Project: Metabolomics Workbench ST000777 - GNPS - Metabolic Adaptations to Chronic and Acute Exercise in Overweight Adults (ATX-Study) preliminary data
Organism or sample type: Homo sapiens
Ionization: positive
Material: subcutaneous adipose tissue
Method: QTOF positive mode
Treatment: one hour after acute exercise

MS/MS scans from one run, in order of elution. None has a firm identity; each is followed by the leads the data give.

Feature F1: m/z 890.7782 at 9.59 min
	573.4868 / 6 C37H65O4+
	575.5023 / 44 C37H67O4+
	577.5179 / 42 C37H69O4+
	589.4824 / 7 C37H65O5+
	591.4973 / 64 C37H67O5+
	593.5105 / 13
	599.5013 / 10
	601.5157 / 4
	603.5330 / 17 C39H71O4+
	617.5120 / 93 C39H69O5+
	619.5280 / 7 C39H71O5+
	855.7401 / 16 C55H99O6+ (H2O + NH3 lost)
	873.7509 / 38 C55H101O7+ (NH3 lost)
	890.7754 / 100 C55H104NO7+ precursor
Assignment: Best ion formula, uncertain: C55H104NO7+.

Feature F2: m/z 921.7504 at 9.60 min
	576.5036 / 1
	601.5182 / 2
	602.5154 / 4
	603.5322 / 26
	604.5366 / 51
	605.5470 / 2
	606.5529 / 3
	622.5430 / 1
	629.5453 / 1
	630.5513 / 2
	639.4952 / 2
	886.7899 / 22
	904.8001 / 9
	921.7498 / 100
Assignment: Ion formula C57H102NaO7+; adduct and structure open. This ion alone may not settle the call.

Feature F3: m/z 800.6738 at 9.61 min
	161.1329 / 3 C12H17+
	501.3935 / 9 C32H53O4+
	520.5101 / 1
	527.4075 / 12 C34H55O4+
	577.5193 / 41 C37H69O4+
	599.5031 / 2 C39H67O4+
	600.5055 / 3
	782.6627 / 2
	800.6777 / 100 C50H90NO6+ precursor
Assignment: Best ion formula, uncertain: C50H90NO6+.

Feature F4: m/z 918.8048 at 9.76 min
	337.2743 / 3
	577.5168 / 7 C37H69O4+
	591.4973 / 3
	597.4863 / 21
	599.5009 / 17
	603.5322 / 39 C39H71O4+
	605.5483 / 21 C39H73O4+
	617.5127 / 36 C39H69O5+
	619.5270 / 100 C39H71O5+
	621.4854 / 12
	621.5409 / 6
	623.4992 / 7
	645.5432 / 9 C41H73O5+
	901.7672 / 23
Assignment: Best ion formula, uncertain: C57H108NO7+.

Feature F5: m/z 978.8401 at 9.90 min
	100.1137 / 2
	102.1285 / 22 C6H16N+
	339.2924 / 1
	547.4750 / 1
	571.4737 / 2 C37H63O4+
	575.4844 / 2 C40H63O2+
	577.5237 / 4 C40H67NO+•
	600.4880 / 1
	660.5911 / 1
	687.6341 / 1
	853.7294 / 1
	925.8043 / 1
	943.8499 / 1
	978.8439 / 100 C63H112NO6+ precursor
Assignment: Best ion formula, uncertain: C63H112NO6+. A better scan would help confirm this.

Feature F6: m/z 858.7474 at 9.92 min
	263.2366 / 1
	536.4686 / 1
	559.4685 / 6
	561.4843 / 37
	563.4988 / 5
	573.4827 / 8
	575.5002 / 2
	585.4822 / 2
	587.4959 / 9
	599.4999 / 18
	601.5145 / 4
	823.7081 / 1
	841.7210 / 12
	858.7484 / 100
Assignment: Best ion formula, uncertain: C54H98NO6+. What was isolated is the M+2 isotope of that ion.

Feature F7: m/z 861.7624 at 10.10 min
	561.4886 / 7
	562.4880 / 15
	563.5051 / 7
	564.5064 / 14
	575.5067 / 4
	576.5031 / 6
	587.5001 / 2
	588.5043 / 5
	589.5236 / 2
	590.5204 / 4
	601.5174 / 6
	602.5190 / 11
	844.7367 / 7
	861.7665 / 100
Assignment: Best ion formula, uncertain: C53H101N2O6+. This ion alone may not settle the call.

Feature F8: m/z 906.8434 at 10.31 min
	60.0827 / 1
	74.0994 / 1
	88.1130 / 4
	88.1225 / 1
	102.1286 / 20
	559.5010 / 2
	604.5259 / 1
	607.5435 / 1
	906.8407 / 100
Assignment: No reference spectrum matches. No confident formula. Fragments with one fitting formula: 102.1286 C6H16N+, 88.1130 C5H14N+.

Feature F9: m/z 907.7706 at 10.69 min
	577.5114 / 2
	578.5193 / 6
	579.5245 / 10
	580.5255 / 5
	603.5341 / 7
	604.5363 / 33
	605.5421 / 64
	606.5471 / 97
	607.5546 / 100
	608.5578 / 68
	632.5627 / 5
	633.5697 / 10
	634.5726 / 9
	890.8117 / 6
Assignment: Ion formula C57H104NaO6+; adduct and structure open. This ion alone may not settle the call.

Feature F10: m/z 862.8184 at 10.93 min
	561.5220 / 4 C37H69O3+
	563.5367 / 100
	565.5530 / 48 C37H73O3+
	575.5013 / 18
	577.5170 / 9 C37H69O4+
	589.5528 / 64 C39H73O3+
	591.5686 / 32 C39H75O3+
	603.5327 / 11
	617.5835 / 2
	845.7921 / 15 C55H105O5+ (NH3 lost)
	862.8159 / 36 C55H108NO5+ precursor
Assignment: Ion formula C55H108NO5+; adduct and structure open. Likely class: Glycerolipids.

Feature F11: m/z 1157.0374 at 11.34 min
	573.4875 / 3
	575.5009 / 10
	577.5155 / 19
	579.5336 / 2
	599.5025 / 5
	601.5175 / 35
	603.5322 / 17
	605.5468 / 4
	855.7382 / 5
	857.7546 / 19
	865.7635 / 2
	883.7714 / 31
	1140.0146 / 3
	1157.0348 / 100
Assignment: Likely formula C73H134O8 ([M+NH4]+, ion C73H138NO8+).

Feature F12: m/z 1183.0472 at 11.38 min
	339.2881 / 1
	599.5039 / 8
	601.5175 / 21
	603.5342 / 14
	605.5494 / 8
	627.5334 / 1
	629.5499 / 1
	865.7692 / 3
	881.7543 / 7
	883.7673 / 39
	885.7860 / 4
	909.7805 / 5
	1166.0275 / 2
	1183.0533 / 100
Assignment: Ion formula C75H140NO8+; adduct and structure open.

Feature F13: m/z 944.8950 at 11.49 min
	88.1135 / 5
	573.4876 / 1
	575.5032 / 3 C37H67O4+
	577.5175 / 2
	587.5392 / 1
	601.5160 / 12
	603.5344 / 3 C39H71O4+
	645.6151 / 55 C43H81O3+
	647.6308 / 62 C43H83O3+
	671.6317 / 9 C45H83O3+
	673.6464 / 10 C45H85O3+
	927.8698 / 14 C61H115O5+ (NH3 lost)
	944.8828 / 100
Assignment: Best ion formula, uncertain: C61H118NO5+.

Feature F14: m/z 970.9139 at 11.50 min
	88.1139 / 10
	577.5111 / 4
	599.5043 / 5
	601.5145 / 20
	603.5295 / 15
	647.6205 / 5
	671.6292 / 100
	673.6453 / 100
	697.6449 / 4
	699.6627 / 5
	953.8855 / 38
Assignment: Best ion formula, uncertain: C63H120NO5+. This ion alone may not settle the call.

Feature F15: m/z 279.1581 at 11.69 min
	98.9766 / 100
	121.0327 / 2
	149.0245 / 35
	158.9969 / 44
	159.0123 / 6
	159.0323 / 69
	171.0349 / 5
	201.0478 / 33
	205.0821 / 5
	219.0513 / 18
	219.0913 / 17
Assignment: Probably not a sample metabolite as such: calcium adduct ion, CaC10H27N2O4+.

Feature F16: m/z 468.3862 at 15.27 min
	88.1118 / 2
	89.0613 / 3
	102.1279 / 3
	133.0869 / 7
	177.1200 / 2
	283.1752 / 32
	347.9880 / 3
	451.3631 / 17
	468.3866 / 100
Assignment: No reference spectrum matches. No confident formula. Mass differences fit NH3 to 451.3631. Fragments with one fitting formula: 133.0869 C6H13O3+, 102.1279 C6H16N+, 88.1118 C5H14N+. Often a marker: 133.0869 (polyethylene glycol unit); isomers are possible.

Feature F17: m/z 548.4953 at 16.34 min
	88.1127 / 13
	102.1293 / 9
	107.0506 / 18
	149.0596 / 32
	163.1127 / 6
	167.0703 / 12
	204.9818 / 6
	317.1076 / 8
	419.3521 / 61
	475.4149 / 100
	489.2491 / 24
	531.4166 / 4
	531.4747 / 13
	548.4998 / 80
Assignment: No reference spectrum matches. No confident formula. Fragments with one fitting formula: 163.1127 C11H15O+, 88.1127 C5H14N+.

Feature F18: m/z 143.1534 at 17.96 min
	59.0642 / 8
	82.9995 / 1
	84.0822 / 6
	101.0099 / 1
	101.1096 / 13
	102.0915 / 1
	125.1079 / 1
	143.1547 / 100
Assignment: Best ion formula, uncertain: C8H19N2+. A better scan would help confirm this.

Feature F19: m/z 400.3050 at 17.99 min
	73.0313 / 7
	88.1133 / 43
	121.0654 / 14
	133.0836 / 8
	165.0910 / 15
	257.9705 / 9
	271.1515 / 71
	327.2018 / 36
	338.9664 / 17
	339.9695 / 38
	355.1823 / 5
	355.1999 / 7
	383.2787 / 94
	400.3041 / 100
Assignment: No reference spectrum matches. No confident formula. Mass differences fit NH3 to 383.2787. Fragments with one fitting formula: 121.0654 C8H9O+.

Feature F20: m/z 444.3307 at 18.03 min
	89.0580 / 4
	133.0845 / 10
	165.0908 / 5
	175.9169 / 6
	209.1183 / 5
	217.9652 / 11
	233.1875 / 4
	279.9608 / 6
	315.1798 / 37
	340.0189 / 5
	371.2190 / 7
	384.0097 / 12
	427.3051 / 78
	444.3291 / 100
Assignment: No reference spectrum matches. Ranked ion formulas (unconfirmed): C24H46NO6+ 0.59. Top candidate: [M+NH4]+ of C24H42O6. Under C24H46NO6+: assigned ions: 427.3051 C24H43O6+, 315.1798 C16H27O6+, 209.1183 C12H17O3+, 165.0908 C10H13O2+. Mass differences fit NH3 to 427.3051.

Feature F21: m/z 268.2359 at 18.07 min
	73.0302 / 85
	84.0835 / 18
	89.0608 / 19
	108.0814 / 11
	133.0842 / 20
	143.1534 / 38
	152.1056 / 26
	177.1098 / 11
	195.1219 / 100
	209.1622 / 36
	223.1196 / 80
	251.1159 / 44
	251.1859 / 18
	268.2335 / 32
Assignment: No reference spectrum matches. No confident formula. Fragments with one fitting formula: 143.1534 C8H19N2+.

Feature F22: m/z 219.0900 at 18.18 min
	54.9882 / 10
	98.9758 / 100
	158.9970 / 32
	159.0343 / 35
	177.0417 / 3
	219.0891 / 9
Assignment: Reads as metal adduct ion.

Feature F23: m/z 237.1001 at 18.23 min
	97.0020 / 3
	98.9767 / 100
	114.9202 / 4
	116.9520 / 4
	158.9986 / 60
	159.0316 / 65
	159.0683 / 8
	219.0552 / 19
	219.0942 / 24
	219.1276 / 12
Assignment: Probably not a sample metabolite as such: calcium adduct ion, CaC9H20NO2Na+.

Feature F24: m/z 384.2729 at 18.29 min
	57.0716 / 3
	73.0306 / 5
	121.0663 / 10
	165.0898 / 7
	175.9169 / 4
	217.9641 / 3
	218.9445 / 4
	227.1269 / 30 C12H19O4+
	255.1224 / 36 C13H19O5+
	279.9583 / 3
	288.9291 / 4
	322.9879 / 6
	323.9914 / 9
	384.2731 / 100 C21H38NO5+ precursor
Assignment: Best ion formula, uncertain: C21H38NO5+. A better scan would help confirm this.

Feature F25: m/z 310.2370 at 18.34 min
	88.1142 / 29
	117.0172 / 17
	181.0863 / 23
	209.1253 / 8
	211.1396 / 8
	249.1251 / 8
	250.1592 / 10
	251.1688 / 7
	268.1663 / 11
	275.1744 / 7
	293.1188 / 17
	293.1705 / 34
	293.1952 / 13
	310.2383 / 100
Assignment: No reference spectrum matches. No confident formula.

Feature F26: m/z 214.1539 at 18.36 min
	85.0460 / 2
	89.0409 / 6
	113.0388 / 28 C9H5+
	127.0842 / 34
	155.0816 / 36 C7H11N2O2+ (C3H9N lost)
	158.0232 / 6
	172.1450 / 12 C8H18N3O+ (C2H2O lost)
	197.1276 / 100 C10H17N2O2+ (NH3 lost)
	214.1564 / 45 C10H20N3O2+ precursor
Assignment: Best ion formula, uncertain: C10H20N3O2+.

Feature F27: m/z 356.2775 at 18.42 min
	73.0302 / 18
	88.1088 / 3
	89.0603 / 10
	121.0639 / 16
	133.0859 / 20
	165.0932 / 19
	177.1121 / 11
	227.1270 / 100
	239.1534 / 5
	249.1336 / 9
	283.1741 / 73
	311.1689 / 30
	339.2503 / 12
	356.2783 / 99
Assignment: [M+NH4]+ of C20H34O4; a weak lead is CC(C)(C)CC(C)(C)c1ccc(OCCOCCOCCO)cc1 or something close to it.

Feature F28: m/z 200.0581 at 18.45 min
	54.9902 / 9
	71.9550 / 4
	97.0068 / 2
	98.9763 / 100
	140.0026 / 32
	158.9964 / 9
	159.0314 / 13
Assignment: Probably not a sample metabolite as such: calcium adduct ion, CaC7H14NO3+.

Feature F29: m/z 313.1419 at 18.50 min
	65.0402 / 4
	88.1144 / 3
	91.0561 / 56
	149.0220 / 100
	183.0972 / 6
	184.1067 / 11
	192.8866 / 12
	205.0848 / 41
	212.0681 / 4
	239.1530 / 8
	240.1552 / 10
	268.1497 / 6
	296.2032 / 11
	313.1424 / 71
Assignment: Ion formula C19H21O4+; adduct and structure open. A better scan would help confirm this.

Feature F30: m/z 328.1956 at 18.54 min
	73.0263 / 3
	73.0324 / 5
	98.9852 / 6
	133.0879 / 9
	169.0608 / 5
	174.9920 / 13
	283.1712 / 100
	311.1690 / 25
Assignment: Best ion formula, uncertain: C13H30NO8+. The call may need more than this one scan.

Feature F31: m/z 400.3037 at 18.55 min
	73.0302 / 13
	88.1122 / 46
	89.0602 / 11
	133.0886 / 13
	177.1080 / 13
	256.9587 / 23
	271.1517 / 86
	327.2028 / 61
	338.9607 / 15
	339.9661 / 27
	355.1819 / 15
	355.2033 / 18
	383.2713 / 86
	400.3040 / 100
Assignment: Best ion formula, uncertain: C22H42NO5+. A better scan would help confirm this.
